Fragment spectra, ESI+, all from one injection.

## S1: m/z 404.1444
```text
404.144	24% C20H20F6NO+ (precursor)
318.081	17%
317.075	32% C16H11F6+ loss of C4H9NO
234.053	16%
227.028	67% C9H5F6+ from *Cc1cc(C(F)(F)F)cc(C(F)(F)F)c1
161.111	53% C9H15F2+
160.110	100% C11H14N+ from *C1CCCNC1c1ccccc1
155.054	20%
143.080	36%
132.076	19%
```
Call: [M+H]+ of C20H19F6NO, probably FC(F)(F)c1cc(COC2CCCNC2c2ccccc2)cc(C(F)(F)F)c1. RT 4.6 min.
Ranked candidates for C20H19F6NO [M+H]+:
FC(F)(F)c1cc(COC2CCCNC2c2ccccc2)cc(C(F)(F)F)c1: 0.83
NC1CCC(OCc2cc(C(F)(F)F)cc(C(F)(F)F)c2)C1c1ccccc1: 0.06
other: 0.11

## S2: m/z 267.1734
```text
265.174	12%
197.107	10%
193.090	10%
171.100	10%
142.914	10%
142.089	11%
125.106	12%
105.070	13% C8H9+ loss of C4H19O4P
98.983	100% H4O4P+ loss of C12H24
98.892	10%
```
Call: Ion C12H28O4P+, likely [M+H]+ of C12H27O4P; structure open. Class: Organic phosphoric acids and derivatives. This scan alone may not settle the call. RT 5.7 min.

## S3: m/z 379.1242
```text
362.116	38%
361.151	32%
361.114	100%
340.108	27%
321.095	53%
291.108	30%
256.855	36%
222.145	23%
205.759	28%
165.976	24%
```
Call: Ion formula probably C17H17F6N2O+. This scan alone may not settle the call. RT 4.4 min.

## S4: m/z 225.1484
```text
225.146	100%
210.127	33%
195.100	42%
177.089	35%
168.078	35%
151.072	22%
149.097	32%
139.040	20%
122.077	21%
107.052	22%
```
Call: Ion formula probably C13H21O3+. This scan alone may not settle the call. Some main peaks are unassigned, so the spectrum may be mixed. RT 4.8 min.

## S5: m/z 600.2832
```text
297.118	39% C12H17N4O5+
270.157	87%
268.140	39% C11H18N5O3+
253.132	82%
251.116	100%
224.119	30% C14H14N3+
223.120	89%
207.075	37% C10H11N2O3+
199.217	31% C12H27N2+
199.127	30%
```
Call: Ion formula probably C33H38N5O6+. RT 3.9 min.
Ranked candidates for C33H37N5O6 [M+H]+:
CN1CC(C(=O)NC2(C)OC3(O)C4CCC(O)N4C(=O)C(Cc4ccccc4)N3C2=O)CC2c3cccc4[nH]cc(c34)CC21: 0.45
other: 0.55

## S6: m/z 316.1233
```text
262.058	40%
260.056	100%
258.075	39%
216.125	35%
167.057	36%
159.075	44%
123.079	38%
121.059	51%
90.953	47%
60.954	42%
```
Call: [M+H]+ of C17H18ClN3O, probably Bumetrizole, Cc1cc(-n2nc3ccc(Cl)cc3n2)c(O)c(C(C)(C)C)c1. Some main peaks are unassigned, so the spectrum may be mixed. RT 2.8 min.

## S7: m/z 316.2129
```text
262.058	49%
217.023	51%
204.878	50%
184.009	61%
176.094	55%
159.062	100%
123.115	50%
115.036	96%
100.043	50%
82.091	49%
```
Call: Ion formula probably C16H30NO5+. This scan alone may not settle the call. Some main peaks are unassigned, so the spectrum may be mixed. RT 2.9 min.

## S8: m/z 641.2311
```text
474.837	26%
396.948	24%
351.120	36%
337.107	36%
333.106	53%
332.105	100%
331.189	22%
330.078	23%
249.036	27%
137.018	24% C6H5N2S+
```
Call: Ion C38H38N2NaO2S2+, likely [2M+Na]+ of C19H19NOS; structure open. Another ion of the same compound would help confirm this. RT 3.7 min.

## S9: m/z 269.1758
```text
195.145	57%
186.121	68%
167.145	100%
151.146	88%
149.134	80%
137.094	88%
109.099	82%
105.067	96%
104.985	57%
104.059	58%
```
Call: Ion formula probably C15H25O4+. This scan alone may not settle the call. Some main peaks are unassigned, so the spectrum may be mixed. RT 5.4 min.

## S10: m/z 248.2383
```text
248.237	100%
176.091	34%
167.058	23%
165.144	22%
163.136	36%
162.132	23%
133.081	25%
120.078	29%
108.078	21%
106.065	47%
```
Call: Ion formula probably C17H30N+. Some main peaks are unassigned, so the spectrum may be mixed. RT 5.0 min.

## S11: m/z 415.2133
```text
281.136	14% C15H21O5+ loss of C9H10O
151.093	10%
135.084	13%
134.065	22%
133.095	9%
133.064	100% C9H9O+
119.082	9%
107.085	11% C8H11+
105.069	18% C8H9+
103.050	10%
```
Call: Ion formula probably C24H31O6+. This scan alone may not settle the call. RT 5.6 min.

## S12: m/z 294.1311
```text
280.089	31%
251.085	38% C17H15S+ loss of C2H5N
246.127	33% C18H16N+ loss of CH4S
221.039	50% C15H9S+ loss of C4H11N
209.042	29% C14H9S+ loss of C5H11N
203.079	80%
202.074	48%
198.050	30%
197.041	100% C13H9S+ loss of C6H11N
131.048	31%
```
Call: Tentatively pimethixene, CN1CCC(=C2c3ccccc3Sc3ccccc32)CC1 (C19H19NS, [M+H]+). RT 4.2 min.
Ranked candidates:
pimethixene, CN1CCC(=C2c3ccccc3Sc3ccccc32)CC1 as [M+H]+: 0.62
10-Hydroxyketotifen, CN1CCC(=C2c3ccccc3CC(O)c3sccc32)CC1 as [M+H-H2O]+: 0.04
other: 0.34

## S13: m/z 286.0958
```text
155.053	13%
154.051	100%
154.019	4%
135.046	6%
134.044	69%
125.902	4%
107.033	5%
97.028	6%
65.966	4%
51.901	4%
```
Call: Tentatively Fludarabine, Nc1nc(F)nc2c1ncn2C1OC(CO)C(O)C1O (C10H12FN5O4, [M+H]+). Class: Purine nucleosides. RT 2.8 min.
Ranked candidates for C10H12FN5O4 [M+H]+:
Fludarabine, Nc1nc(F)nc2c1ncn2C1OC(CO)C(O)C1O: 0.68
Nc1nc(F)nc2c1ncn2C1(CO)OCC(O)C1O: 0.06
OCC1OC(Nc2nc(F)nc3nc[nH]c23)C(O)C1O: 0.06
other: 0.20

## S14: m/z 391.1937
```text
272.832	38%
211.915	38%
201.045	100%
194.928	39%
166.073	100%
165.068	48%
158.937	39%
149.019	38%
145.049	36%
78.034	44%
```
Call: Ion formula probably C25H28ClN2+. Some main peaks are unassigned, so the spectrum may be mixed. RT 5.0 min.

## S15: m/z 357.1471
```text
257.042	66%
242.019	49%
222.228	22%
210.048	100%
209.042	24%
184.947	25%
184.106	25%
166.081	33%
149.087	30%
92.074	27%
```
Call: Tentatively Methiothepin, CSc1ccc2c(c1)C(N1CCN(C)CC1)Cc1ccccc1S2 (C20H24N2S2, [M+H]+). Some main peaks are unassigned, so the spectrum may be mixed. RT 4.5 min.

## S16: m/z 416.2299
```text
242.143	26%
216.119	99%
203.106	39% C13H15O2+
202.106	100% C9H16NO4+
193.013	32% C9H5O5+
176.088	31%
159.064	63% C7H11O4+
145.047	99% C6H9O4+
115.037	75% C5H7O3+
99.043	52% C5H7O2+
```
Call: Ion C20H34NO8+, likely [M+H]+ of C20H33NO8; structure open. This scan alone may not settle the call. RT 3.2 min.
Ranked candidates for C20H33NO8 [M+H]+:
COC(=O)CCC(=O)OCCN1C(C)(C)CC(OC(=O)CCC(=O)O)CC1(C)C (in silico): 0.14
other: 0.86

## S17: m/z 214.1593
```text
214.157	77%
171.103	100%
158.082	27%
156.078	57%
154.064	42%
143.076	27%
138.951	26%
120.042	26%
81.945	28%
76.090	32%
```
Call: Ion formula probably C15H20N+. This scan alone may not settle the call. Some main peaks are unassigned, so the spectrum may be mixed. RT 4.5 min.

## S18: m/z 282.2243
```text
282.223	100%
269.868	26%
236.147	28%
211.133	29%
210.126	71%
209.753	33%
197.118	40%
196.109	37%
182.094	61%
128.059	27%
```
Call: Ion formula probably C20H28N+. This scan alone may not settle the call. Some main peaks are unassigned, so the spectrum may be mixed. RT 4.9 min.

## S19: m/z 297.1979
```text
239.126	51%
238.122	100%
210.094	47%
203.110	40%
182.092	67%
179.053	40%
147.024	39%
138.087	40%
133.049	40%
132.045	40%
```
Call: Ion formula probably C19H25N2O+. Some main peaks are unassigned, so the spectrum may be mixed. RT 3.6 min.

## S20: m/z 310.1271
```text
310.124	83% C19H20NOS+ (precursor)
221.040	60% C15H9S+ loss of C4H11NO
213.033	68%
205.102	53%
202.076	45%
184.036	44%
182.060	44% C12H8NO+ loss of C7H12S
178.073	47%
141.068	51% C11H9+ loss of C8H11NOS
96.079	100% C6H10N+
```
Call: Tentatively Ketotifen, CN1CCC(=C2c3ccccc3CC(=O)c3sccc32)CC1 (C19H19NOS, [M+H]+). RT 3.7 min.
Ranked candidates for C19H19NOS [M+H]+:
Ketotifen, CN1CCC(=C2c3ccccc3CC(=O)c3sccc32)CC1: 0.56
CN1CCC(c2c3ccccc3cc(=O)c3sccc23)CC1: 0.25
other: 0.19

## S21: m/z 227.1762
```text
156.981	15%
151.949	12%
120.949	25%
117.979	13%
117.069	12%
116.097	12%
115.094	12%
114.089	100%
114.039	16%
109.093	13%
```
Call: Composition C12H23N2O2+; not identified further. This scan alone may not settle the call. Some main peaks are unassigned, so the spectrum may be mixed. RT 2.7 min.

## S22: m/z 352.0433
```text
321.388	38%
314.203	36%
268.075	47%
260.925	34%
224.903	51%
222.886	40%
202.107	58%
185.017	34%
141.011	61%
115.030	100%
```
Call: Meloxicam, Cc1cnc(NC(=O)C2=C(O)c3ccccc3S(=O)(=O)N2C)s1 or a close isomer (C14H13N3O4S2, [M+H]+). Some main peaks are unassigned, so the spectrum may be mixed. RT 4.8 min.

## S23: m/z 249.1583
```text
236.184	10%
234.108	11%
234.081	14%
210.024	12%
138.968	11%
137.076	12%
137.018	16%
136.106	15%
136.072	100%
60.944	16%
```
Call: Composition C12H22N2NaO2+; not identified further. This scan alone may not settle the call. Some main peaks are unassigned, so the spectrum may be mixed. RT 2.7 min.

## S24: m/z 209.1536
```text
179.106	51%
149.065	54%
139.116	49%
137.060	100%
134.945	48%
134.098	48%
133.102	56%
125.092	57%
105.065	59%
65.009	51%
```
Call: Ion formula probably C13H21O2+. Some main peaks are unassigned, so the spectrum may be mixed. RT 5.4 min.

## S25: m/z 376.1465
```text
337.862	16%
319.881	15%
297.236	15%
166.070	15%
165.070	84%
127.014	17%
123.023	100%
113.000	13%
91.971	14% C2ClFN+
49.009	16%
```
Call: Tentatively Haloperidol, O=C(CCCN1CCC(O)(c2ccc(Cl)cc2)CC1)c1ccc(F)cc1 (C21H23ClFNO2, [M+H]+). Class: Organooxygen compounds. RT 4.0 min.
Ranked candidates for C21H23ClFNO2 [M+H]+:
Haloperidol, O=C(CCCN1CCC(O)(c2ccc(Cl)cc2)CC1)c1ccc(F)cc1: 0.62
O=C(CCCN1CCC(O)(c2ccc(Cl)cc2)CC1)c1ccccc1F: 0.06
other: 0.32

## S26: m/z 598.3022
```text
569.286	29%
297.125	33%
271.158	43%
270.158	100%
254.133	38%
253.132	59% C16H17N2O+
225.138	32% C15H17N2+
194.094	39%
168.079	30% C12H10N+
120.081	29% C8H10N+
```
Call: [M+H]+ of C34H39N5O5; probably CCC1(NC(=O)C2CC3c4cccc5[nH]cc(c45)CC3N(C)C2)OC2(O)C3CCCN3C(=O)C(Cc3ccccc3)N2C1=O or a near isomer. RT 4.1 min.
Ranked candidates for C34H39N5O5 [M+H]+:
CCC1(NC(=O)C2CC3c4cccc5[nH]cc(c45)CC3N(C)C2)OC2(O)C3CCCN3C(=O)C(Cc3ccccc3)N2C1=O: 0.73
other: 0.27

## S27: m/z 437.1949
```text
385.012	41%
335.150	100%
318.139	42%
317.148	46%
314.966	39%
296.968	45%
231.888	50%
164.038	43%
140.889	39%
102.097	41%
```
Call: Ion formula probably C24H30NaO6+. Another ion of the same compound would help confirm this. Some main peaks are unassigned, so the spectrum may be mixed. RT 5.5 min.

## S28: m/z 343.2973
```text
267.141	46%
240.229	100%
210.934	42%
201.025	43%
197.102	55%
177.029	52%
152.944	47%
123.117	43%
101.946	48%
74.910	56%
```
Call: Ion formula probably C19H39N2O3+. This scan alone may not settle the call. Some main peaks are unassigned, so the spectrum may be mixed. RT 4.7 min.

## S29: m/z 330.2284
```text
274.172	4%
198.181	9%
153.067	4%
142.121	12% C8H16NO+ loss of C9H16O4
140.910	4%
123.117	12% C9H15+
117.106	6%
116.106	100% C6H14NO+
115.038	11% C5H7O3+
110.095	4%
```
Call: Ion C17H32NO5+, likely [M+H]+ of C17H31NO5; structure open. Class: Fatty Acyls. This scan alone may not settle the call. RT 3.2 min.
Ranked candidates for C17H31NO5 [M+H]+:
COCCN1C(C)(C)CC(OC(=O)CCCC(=O)O)CC1(C)C (in silico): 0.07
COCCN1C(C)(C)CC(OC(=O)CCC(=O)OC)CC1(C)C (in silico): 0.05
other: 0.88

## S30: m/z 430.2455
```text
256.138	10% C9H22NO7+ loss of C12H14O
242.138	13% C12H20NO4+ loss of C9H16O4
217.125	27%
216.120	100% C10H18NO4+
159.062	41%
123.116	30% C9H15+
115.037	34%
102.087	40%
99.070	10%
99.044	22% C5H7O2+
```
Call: [M+H]+ of C21H35NO8, probably COC(=O)CCC(=O)OCCN1C(C)(C)CC(OC(=O)CCC(=O)OC)CC1(C)C. This scan alone may not settle the call. RT 3.4 min.
Ranked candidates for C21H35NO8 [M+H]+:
COC(=O)CCC(=O)OCCN1C(C)(C)CC(OC(=O)CCC(=O)OC)CC1(C)C: 0.71
other: 0.29

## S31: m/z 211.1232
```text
211.122	60% C14H15N2+ (precursor)
184.079	9%
180.076	9%
168.076	9%
155.081	8%
152.069	8%
142.071	21%
141.068	100% C11H9+ loss of C3H6N2
128.064	13%
115.053	32% C9H7+ loss of C5H8N2
```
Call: Tentatively naphazoline, c1ccc2c(CC3=NCCN3)cccc2c1 (C14H14N2, [M+H]+). Class: Naphthalenes. RT 3.2 min.
Ranked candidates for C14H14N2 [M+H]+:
naphazoline, c1ccc2c(CC3=NCCN3)cccc2c1: 0.62
2-(naphthalen-2-ylmethyl)-4,5-dihydro-1H-imidazole, c1ccc2cc(CC3=NCCN3)ccc2c1: 0.05
other: 0.33

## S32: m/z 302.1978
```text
253.846	19%
184.160	20%
162.056	24% C9H8NO2+ loss of C6H20O3
133.978	19%
128.107	20% C7H14NO+ loss of C8H14O4
124.113	19% C8H14N+ loss of C7H14O5
121.098	20%
115.002	21% C4H3O4+ loss of C11H25NO
102.090	100% C5H12NO+
74.901	28%
```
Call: Ion C15H28NO5+, likely [M+H]+ of C15H27NO5; structure open. This scan alone may not settle the call. RT 2.8 min.
Ranked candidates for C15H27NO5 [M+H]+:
CC1(C)CC(OC(=O)CCC(=O)O)CC(C)(C)N1CCO: 0.39
CCON1C(C)(C)CC(OC(=O)CCC(=O)O)CC1(C)C: 0.08
CC(O)N1C(C)(C)CC(OC(=O)CCC(=O)O)CC1(C)C: 0.04
other: 0.49

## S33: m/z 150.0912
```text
132.077	29%
120.084	51%
117.055	30%
107.072	45%
106.064	100% C7H8N+ loss of C2H4O
103.064	33%
```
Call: Ion C9H12NO+, likely [M+H]+ of C9H11NO; structure open. RT 3.9 min.
Ranked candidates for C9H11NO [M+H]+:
N-(2,4-Dimethylphenyl)formamide, Cc1ccc(NC=O)c(C)c1: 0.23
3-Methyl-3,4-dihydro-2H-1,4-benzoxazine, CC1COc2ccccc2N1: 0.05
other: 0.72

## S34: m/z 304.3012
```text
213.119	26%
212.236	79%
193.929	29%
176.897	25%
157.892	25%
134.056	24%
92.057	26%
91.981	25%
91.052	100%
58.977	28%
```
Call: Composition C21H38N+; not identified further. Some main peaks are unassigned, so the spectrum may be mixed. RT 5.4 min.

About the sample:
Acquired on: maXis
Run type: standard
Dose: 10 µM
Extract: methanol
Project: NIH Pharmacologically Active Library
Accession: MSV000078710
